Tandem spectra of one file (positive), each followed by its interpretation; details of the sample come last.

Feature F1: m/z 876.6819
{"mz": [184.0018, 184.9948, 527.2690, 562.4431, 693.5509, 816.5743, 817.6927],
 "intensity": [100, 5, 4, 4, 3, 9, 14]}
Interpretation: Best ion formula, uncertain: C52H95NO7P+. This scan alone may not settle the call. Elutes at 1377 s.

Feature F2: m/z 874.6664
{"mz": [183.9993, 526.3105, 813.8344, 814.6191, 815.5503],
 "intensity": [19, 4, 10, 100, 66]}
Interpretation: Best ion formula, uncertain: C52H93NO7P+. This scan alone may not settle the call. Elutes at 1379 s.

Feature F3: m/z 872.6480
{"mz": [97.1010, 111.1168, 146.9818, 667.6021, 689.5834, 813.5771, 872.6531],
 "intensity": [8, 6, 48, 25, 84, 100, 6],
 "annotation": ["C7H13+", "C8H15+", "C2H5NaO4P+", "", "", "C47H83NaO7P+ (loss of C3H9N)", "precursor"]}
Interpretation: Likely formula C50H92NO7P ([M+Na]+, ion C50H92NNaO7P+). Class: Glycerophospholipids. Confidence 0.97. Elutes at 1381 s.

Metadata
Organism or sample type: Homo sapiens
Instrument: LTQ Velos ETD
Study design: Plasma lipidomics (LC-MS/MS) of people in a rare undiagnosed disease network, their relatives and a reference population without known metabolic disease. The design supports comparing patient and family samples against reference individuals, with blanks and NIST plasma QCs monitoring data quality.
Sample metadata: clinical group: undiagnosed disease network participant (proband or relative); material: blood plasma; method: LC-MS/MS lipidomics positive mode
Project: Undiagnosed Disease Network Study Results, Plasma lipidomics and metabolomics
